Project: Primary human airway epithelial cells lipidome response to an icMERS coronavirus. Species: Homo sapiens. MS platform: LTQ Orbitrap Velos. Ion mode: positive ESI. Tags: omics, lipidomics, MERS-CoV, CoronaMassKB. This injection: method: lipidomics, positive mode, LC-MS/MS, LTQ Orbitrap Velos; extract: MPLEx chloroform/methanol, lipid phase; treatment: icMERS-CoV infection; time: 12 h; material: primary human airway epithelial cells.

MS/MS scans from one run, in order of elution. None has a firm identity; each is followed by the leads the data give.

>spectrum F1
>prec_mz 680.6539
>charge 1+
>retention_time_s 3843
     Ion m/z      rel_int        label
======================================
     95.0856            5     C7H11+
     97.1012            5     C7H13+
    252.2680            6   C17H34N+
    264.2686           44   C18H34N+
    265.2525           14   C18H33O+
    282.2791           63  C18H36NO+
    296.2947            5  C19H38NO+
    300.2897           65 C18H38NO2+
    310.3108            6  C20H40NO+
    314.3057            5 C19H40NO2+
    318.3003           26 C18H40NO3+
    328.3207            5 C20H42NO2+
    363.3607            5   C25H47O+
    644.6334           22 C43H82NO2+ (loss of 2 H2O)
    662.6439          100 C43H84NO3+ (loss of H2O)
Interpretation: Tentatively the lipid Cer 43:1;O3 (C43H85NO4, [M+H]+).

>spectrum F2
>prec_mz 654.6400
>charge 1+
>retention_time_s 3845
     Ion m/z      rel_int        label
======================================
     95.0856            8     C7H11+
    109.1012            6     C8H13+
    252.2687            8   C17H34N+
    264.2687           62   C18H34N+
    265.2526           20   C18H33O+
    282.2794           87  C18H36NO+
    300.2899           94 C18H38NO2+
    318.3004           33 C18H40NO3+
    354.3730           25  C23H48NO+
    618.6183           27 C41H80NO2+ (loss of 2 H2O)
    636.6293          100 C41H82NO3+ (loss of H2O)
Interpretation: Probably Cer 41:0;O3, C41H83NO4, as [M+H]+.

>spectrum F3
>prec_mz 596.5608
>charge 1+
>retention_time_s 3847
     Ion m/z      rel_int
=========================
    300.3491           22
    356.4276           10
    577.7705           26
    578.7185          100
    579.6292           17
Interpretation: Tentative composition C37H74NO4+. This scan alone may not settle the call.

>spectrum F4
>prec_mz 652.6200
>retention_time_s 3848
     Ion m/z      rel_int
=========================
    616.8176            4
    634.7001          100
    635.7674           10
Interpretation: Likely inorganic or metal-containing ion.

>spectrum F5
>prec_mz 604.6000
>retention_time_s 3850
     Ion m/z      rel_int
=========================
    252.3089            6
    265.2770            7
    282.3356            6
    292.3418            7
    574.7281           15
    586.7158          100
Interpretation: Composition C40H78NO2+; not identified further. This scan alone may not settle the call. Some main peaks are unassigned, so the spectrum may be mixed.

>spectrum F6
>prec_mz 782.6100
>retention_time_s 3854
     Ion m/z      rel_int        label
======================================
    364.3788            4
    390.3493           18
    391.3770           38
    392.3420          100
    393.3436            7
    420.3804            5
    641.7658            6
    723.6067           15 C44H84O5P+ (loss of CHNO2)
    764.7501           21
Interpretation: Composition C45H85NO7P+; not identified further. This scan alone may not settle the call.

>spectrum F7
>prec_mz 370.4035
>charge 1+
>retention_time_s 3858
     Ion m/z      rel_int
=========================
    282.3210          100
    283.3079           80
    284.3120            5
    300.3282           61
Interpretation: Tentative composition C24H52NO+. This scan alone may not settle the call.

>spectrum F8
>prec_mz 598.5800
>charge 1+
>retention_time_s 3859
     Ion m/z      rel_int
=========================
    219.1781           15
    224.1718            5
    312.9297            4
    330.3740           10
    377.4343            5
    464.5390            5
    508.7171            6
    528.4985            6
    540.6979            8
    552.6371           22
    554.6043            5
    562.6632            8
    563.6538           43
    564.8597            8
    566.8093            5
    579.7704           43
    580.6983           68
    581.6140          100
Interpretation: Likely inorganic or metal-containing ion.

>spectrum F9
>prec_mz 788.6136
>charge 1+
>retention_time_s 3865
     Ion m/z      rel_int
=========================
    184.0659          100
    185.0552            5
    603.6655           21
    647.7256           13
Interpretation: Tentative composition C44H87NO8P+.

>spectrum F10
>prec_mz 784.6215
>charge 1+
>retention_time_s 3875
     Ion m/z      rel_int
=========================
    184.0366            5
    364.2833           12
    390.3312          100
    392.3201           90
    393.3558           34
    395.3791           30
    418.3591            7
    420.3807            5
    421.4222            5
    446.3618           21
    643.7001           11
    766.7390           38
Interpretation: Composition C45H87NO7P+; not identified further. This scan alone may not settle the call.

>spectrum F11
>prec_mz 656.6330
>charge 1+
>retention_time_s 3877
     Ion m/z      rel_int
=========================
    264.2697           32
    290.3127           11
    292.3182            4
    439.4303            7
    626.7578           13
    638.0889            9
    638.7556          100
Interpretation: Tentative composition C44H82NO2+. This scan alone may not settle the call. Some main peaks are unassigned, so the spectrum may be mixed.

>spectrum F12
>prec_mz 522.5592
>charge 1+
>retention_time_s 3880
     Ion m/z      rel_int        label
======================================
     95.0858            1     C7H11+
    256.2635           13  C16H34NO+
    270.2792            5  C17H36NO+
    284.2950           12  C18H38NO+
    522.5593          100  precursor
Interpretation: Tentative composition C35H72NO+.

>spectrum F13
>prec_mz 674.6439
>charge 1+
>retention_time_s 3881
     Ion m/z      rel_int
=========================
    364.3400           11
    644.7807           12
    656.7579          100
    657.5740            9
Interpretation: Likely inorganic or metal-containing ion.

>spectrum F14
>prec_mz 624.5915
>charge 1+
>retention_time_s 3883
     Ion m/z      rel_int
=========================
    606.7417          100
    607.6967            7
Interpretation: Tentative composition C39H78NO4+.

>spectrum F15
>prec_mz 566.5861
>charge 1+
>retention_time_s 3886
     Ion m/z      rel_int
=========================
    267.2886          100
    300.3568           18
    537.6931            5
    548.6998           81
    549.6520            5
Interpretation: Composition C37H76NO2+; not identified further. This scan alone may not settle the call. Some main peaks are unassigned, so the spectrum may be mixed.

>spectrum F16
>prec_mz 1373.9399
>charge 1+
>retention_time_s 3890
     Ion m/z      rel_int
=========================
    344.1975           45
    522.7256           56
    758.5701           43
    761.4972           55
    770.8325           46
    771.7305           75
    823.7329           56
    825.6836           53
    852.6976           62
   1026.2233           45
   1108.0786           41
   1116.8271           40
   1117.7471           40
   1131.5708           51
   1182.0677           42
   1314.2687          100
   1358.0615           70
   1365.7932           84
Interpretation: Tentative composition C75H139O17P2+. Another ion of the same compound would help confirm this. Some main peaks are unassigned, so the spectrum may be mixed.

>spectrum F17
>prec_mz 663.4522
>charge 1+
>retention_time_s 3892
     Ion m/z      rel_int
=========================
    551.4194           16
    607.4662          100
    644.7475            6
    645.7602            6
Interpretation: [M+H]+ of C42H63O4P, probably Tris(2,4-di-tert-butylphenyl)phosphate, CC(C)(C)c1ccc(OP(=O)(Oc2ccc(C(C)(C)C)cc2C(C)(C)C)Oc2ccc(C(C)(C)C)cc2C(C)(C)C)c(C(C)(C)C)c1. This scan alone may not settle the call.
Candidates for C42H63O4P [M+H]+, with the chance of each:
- Tris(2,4-di-tert-butylphenyl)phosphate, CC(C)(C)c1ccc(OP(=O)(Oc2ccc(C(C)(C)C)cc2C(C)(C)C)Oc2ccc(C(C)(C)C)cc2C(C)(C)C)c(C(C)(C)C)c1 0.74
- tris(3,5-ditert-butylphenyl) phosphate, CC(C)(C)c1cc(OP(=O)(Oc2cc(C(C)(C)C)cc(C(C)(C)C)c2)Oc2cc(C(C)(C)C)cc(C(C)(C)C)c2)cc(C(C)(C)C)c1 0.04
- something else 0.22

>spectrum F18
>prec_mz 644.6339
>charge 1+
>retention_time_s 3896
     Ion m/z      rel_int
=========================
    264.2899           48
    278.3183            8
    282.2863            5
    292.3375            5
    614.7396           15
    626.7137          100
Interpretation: Composition C43H82NO2+; not identified further. This scan alone may not settle the call. Some main peaks are unassigned, so the spectrum may be mixed.

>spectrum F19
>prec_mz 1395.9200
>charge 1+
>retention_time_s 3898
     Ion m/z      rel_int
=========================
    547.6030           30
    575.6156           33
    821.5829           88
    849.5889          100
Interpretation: Tentative composition C75H138NaO17P2+. This scan alone may not settle the call. Some main peaks are unassigned, so the spectrum may be mixed.

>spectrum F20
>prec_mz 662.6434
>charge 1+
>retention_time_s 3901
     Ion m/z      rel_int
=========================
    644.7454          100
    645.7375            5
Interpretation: Composition C43H84NO3+; not identified further. This scan alone may not settle the call. Some main peaks are unassigned, so the spectrum may be mixed.

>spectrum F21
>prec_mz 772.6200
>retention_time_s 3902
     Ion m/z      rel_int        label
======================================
    184.0352           50
    364.3082           24
    378.3029           21
    381.3620           11
    390.3199            8
    392.3260           32
    395.3878            8  C26H51O2+
    406.4180            5
    409.4560           12
    434.3535            6
    631.6635          100
    641.8295            6
    754.7300           23
Interpretation: Tentative composition C44H87NO7P+.

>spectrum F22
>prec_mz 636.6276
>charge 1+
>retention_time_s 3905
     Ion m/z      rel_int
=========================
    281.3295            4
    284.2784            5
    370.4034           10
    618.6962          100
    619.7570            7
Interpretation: Tentative composition C41H82NO3+.

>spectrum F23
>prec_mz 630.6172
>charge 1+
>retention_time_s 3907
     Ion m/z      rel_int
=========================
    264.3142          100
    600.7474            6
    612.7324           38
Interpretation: Tentative composition C42H80NO2+. This scan alone may not settle the call. Some main peaks are unassigned, so the spectrum may be mixed.

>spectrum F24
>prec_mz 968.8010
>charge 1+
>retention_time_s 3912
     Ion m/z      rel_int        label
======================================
    258.1602            4
    282.2752           23
    310.3585          100
    356.1371           25 C17H25O6P+•
    378.2238            5
    379.2473            4  C22H35O5+
    406.2677           13
    407.4287            6
    408.2993            6
    434.3928            4
    603.7601            7
    933.1490            6
    936.8895            5
    950.3752            9
    951.0123           36
    952.0815           11
Interpretation: Tentative composition C57H111NO8P+. This scan alone may not settle the call.

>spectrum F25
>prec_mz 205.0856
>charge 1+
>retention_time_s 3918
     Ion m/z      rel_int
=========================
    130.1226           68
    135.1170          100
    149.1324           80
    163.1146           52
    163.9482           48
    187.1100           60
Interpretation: Tentative composition C12H13O3+. This scan alone may not settle the call.
